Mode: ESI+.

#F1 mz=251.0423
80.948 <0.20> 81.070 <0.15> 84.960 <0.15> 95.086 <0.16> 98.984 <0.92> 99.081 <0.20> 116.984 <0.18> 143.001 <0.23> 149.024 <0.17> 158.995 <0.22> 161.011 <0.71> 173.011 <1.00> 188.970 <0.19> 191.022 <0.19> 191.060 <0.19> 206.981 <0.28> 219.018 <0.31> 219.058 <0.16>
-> Likely metal adduct ion. The spectrum may be mixed. RT 14.0 min. Energy setting: 32.

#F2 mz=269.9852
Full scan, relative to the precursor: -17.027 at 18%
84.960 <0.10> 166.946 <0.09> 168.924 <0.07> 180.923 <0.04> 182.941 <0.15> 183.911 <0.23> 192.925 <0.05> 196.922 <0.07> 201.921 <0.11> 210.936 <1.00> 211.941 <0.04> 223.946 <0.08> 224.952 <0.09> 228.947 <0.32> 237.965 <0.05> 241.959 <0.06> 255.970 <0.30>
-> Likely inorganic or metal-containing ion. RT 14.0 min. Energy setting: 32.

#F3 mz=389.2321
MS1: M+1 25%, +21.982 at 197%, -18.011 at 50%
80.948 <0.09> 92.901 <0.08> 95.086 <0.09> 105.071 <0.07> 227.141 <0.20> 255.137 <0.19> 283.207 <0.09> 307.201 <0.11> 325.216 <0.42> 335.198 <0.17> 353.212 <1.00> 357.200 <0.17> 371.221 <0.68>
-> Tentative formulas, best first: C23H33O5+, score 0.95. Assuming C23H33O5+: main product ions: 371.221 C23H31O4+, 353.212 C23H29O3+, 325.216 C22H29O2+, 283.207 C20H27O+, 105.071 C8H9+, 95.086 C7H11+. Neutral losses: H2O to 371.221, 2 H2O to 353.212, CH2O2 + H2O to 325.216. RT 14.0 min. Energy setting: 32.

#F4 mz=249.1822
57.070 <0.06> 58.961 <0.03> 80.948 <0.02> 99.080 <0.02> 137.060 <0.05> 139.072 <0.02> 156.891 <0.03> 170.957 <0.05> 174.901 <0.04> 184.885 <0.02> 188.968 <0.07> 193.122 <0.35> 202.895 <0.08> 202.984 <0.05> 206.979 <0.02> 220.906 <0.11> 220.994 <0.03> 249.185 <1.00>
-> Likely inorganic or metal-containing ion. A better scan would help confirm this. The spectrum may be mixed. RT 14.0 min. Energy setting: 32.

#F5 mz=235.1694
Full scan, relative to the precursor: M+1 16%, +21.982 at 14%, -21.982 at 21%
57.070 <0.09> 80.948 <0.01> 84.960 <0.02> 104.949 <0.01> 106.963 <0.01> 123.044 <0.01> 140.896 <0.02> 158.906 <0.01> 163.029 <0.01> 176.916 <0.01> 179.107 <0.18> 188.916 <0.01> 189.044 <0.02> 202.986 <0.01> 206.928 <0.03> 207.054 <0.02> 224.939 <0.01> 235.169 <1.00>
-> The ion is C15H23O2+. A better scan would help confirm this. RT 14.0 min. Energy setting: 32.
Peaks:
- 57.070: C4H9+
- 123.044: C7H7O2+
- 179.107: C11H15O2+ (C4H8 lost)
- 235.169: precursor
Possible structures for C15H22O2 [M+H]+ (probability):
- Petasol, C=C(C)C1CC2(C)C(=CC1=O)CCC(O)C2C 0.13
- 3,5-Ditert-butyl-4-hydroxybenzaldehyde, CC(C)(C)c1cc(C=O)cc(C(C)(C)C)c1O 0.05
- none of these 0.82

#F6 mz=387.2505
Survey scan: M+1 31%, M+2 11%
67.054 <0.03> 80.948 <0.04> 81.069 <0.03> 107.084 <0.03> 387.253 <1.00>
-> Tentative composition C22H36NaO4+. RT 14.0 min. Energy setting: 32.

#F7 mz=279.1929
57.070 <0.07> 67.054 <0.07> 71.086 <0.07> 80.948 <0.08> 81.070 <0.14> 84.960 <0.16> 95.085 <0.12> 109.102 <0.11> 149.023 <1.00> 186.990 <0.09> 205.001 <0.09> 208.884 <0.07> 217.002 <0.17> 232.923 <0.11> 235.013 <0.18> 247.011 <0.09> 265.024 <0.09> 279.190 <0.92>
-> By mass alone: 109.102 C8H13+, 95.085 C7H11+, 81.070 C6H9+, 71.086 C5H11+, 67.054 C5H7+, 57.070 C4H9+. The spectrum may be mixed. RT 14.0 min. Energy setting: 32.

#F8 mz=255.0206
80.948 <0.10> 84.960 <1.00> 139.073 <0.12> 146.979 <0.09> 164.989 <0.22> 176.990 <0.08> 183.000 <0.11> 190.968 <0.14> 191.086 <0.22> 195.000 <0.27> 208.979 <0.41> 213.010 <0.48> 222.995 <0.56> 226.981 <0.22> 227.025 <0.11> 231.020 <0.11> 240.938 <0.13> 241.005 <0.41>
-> Reads as calcium adduct ion (CaC6H15O6S+). The spectrum may be mixed. RT 14.0 min. Energy setting: 32.

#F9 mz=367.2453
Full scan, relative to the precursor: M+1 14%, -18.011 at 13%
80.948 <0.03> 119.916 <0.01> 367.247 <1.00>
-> Tentative composition C19H36NaO5+. Another ion of the same compound would help confirm this. RT 14.1 min. Energy setting: 32.

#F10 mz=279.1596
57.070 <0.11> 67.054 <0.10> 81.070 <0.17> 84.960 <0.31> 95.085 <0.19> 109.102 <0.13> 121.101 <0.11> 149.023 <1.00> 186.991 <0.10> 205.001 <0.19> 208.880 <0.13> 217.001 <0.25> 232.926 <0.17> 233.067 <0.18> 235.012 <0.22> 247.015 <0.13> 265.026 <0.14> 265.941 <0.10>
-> The ion is C16H23O4+. The spectrum may be mixed. RT 14.1 min. Energy setting: 32.

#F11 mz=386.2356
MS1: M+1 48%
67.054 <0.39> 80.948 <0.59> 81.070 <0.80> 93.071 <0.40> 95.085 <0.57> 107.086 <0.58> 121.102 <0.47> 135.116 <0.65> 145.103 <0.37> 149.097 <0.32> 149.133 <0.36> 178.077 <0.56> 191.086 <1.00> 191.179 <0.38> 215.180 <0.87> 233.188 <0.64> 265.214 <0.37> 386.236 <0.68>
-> By mass alone: 149.133 C11H17+, 107.086 C8H11+, 95.085 C7H11+, 93.071 C7H9+, 81.070 C6H9+, 67.054 C5H7+. RT 14.1 min. Energy setting: 32.

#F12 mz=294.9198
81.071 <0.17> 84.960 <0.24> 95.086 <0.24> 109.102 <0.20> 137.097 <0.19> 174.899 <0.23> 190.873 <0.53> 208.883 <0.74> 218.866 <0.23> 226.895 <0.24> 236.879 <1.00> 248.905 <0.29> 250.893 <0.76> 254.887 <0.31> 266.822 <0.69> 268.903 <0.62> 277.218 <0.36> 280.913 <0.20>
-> Likely inorganic or metal-containing ion. The spectrum may be mixed. RT 14.1 min. Energy setting: 32.

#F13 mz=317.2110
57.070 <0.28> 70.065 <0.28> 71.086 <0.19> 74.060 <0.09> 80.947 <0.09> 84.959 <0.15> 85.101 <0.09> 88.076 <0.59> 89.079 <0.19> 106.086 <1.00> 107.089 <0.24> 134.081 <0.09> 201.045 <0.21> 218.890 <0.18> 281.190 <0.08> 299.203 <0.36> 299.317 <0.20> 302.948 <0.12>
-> By mass alone: 106.086 C4H12NO2+, 88.076 C4H10NO+, 74.060 C3H8NO+, 71.086 C5H11+, 70.065 C4H8N+, 57.070 C4H9+. Commonly read as 70.065 (proline immonium), though other structures fit. The spectrum may be mixed. RT 14.1 min. Energy setting: 32.

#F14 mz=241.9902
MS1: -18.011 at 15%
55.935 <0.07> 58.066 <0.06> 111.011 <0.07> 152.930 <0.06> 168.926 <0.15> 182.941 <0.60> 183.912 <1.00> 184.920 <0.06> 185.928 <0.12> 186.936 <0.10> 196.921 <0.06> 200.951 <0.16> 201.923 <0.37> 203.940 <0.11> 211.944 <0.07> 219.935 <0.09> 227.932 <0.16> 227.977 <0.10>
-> Likely inorganic or metal-containing ion. RT 14.1 min. Energy setting: 32.

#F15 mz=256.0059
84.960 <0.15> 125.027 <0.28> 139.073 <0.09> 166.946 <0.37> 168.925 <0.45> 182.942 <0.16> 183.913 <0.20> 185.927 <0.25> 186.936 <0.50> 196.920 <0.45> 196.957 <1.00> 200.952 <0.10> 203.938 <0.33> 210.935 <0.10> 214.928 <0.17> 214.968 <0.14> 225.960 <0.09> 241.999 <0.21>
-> Likely inorganic or metal-containing ion. RT 14.1 min. Energy setting: 32.

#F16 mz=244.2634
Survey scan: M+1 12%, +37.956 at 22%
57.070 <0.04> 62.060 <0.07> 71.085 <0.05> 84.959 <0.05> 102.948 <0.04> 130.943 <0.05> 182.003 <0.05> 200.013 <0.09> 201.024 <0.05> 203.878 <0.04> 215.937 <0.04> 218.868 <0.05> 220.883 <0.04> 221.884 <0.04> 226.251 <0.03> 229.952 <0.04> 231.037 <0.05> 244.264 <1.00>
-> Likely formula C15H33NO ([M+H]+, ion C15H34NO+). RT 14.1 min. Energy setting: 32.

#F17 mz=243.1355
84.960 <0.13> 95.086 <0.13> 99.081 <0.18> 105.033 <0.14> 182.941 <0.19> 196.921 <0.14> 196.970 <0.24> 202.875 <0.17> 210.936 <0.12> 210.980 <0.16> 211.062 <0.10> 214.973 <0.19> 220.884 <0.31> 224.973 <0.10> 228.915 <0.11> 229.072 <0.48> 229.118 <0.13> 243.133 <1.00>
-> By mass alone: 99.081 C6H11O+, 95.086 C7H11+. The spectrum may be mixed. RT 14.1 min. Energy setting: 32.

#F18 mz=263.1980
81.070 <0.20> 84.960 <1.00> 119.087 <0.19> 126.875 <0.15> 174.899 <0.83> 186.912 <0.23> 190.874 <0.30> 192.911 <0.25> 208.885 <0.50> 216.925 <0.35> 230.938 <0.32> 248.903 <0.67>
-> Likely inorganic or metal-containing ion. The spectrum may be mixed. RT 14.1 min. Energy setting: 32.

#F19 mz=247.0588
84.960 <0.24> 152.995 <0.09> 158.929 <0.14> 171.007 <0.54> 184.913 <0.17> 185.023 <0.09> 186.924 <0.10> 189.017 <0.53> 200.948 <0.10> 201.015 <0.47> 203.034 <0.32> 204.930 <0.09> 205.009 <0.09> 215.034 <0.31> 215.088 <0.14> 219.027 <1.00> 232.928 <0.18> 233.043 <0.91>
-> Tentative formulas, best first: C7H12N4O4P+, score 0.13. Neutral losses: C2H4 to 219.027, CH4O to 215.034. The spectrum may be mixed. RT 14.1 min. Energy setting: 32.

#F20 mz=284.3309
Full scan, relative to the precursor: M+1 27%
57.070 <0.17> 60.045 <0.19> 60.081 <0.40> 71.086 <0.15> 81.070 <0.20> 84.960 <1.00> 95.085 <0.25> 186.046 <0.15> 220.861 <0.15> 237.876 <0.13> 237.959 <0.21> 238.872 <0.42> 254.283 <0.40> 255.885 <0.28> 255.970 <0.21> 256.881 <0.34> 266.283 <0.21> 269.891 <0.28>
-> By mass alone: 81.070 C6H9+, 71.086 C5H11+, 60.081 C3H10N+, 60.045 C2H6NO+, 57.070 C4H9+. RT 14.1 min. Energy setting: 32.

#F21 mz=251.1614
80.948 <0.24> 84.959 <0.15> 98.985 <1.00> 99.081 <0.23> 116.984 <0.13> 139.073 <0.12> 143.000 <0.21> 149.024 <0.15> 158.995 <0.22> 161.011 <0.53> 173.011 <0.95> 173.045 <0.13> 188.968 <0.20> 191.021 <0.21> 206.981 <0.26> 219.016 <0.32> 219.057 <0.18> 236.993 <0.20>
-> By mass alone: 99.081 C6H11O+. The spectrum may be mixed. RT 14.1 min. Energy setting: 32.

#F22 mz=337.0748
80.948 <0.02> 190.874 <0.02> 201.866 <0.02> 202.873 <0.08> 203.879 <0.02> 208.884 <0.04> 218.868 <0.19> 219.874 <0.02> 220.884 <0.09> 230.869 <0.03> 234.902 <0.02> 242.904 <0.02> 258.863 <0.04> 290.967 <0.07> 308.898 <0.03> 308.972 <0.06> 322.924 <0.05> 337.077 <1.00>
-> Reads as iron adduct ion (Fe2C9H27N3O3+). The spectrum may be mixed. RT 14.1 min. Energy setting: 32.

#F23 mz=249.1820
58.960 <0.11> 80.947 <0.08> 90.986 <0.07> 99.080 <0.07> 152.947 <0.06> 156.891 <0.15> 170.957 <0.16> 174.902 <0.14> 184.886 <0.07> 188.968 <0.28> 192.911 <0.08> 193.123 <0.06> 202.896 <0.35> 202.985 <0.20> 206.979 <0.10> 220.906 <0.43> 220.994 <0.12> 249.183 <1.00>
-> Likely inorganic or metal-containing ion. The spectrum may be mixed. RT 14.1 min. Energy setting: 32.

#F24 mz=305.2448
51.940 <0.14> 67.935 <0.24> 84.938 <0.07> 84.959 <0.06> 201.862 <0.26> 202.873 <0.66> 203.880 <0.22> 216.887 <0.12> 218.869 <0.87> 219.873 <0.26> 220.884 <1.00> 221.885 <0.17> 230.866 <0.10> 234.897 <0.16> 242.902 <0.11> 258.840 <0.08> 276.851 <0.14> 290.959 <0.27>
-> The ion is C18H34NaO2+. Another ion of the same compound would help confirm this. Some main peaks are unassigned, so the spectrum may be mixed. The spectrum may be mixed. RT 14.1 min. Energy setting: 32.

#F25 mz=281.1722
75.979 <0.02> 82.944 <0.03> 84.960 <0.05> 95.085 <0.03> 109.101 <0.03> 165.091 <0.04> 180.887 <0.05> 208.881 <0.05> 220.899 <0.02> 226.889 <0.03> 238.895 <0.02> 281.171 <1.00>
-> Tentative composition C14H26NaO4+. A better scan would help confirm this. The spectrum may be mixed. RT 14.1 min. Energy setting: 32.

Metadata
Organism: Homo sapiens
Acquired on: Thermo Q Exactive HF-X Orbitrap
Study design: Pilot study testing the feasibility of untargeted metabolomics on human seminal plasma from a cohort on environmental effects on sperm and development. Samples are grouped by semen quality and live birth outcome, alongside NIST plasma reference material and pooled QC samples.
Clinical group: low semen quality
Birth outcome: Not-live birth
Material: seminal plasma
Run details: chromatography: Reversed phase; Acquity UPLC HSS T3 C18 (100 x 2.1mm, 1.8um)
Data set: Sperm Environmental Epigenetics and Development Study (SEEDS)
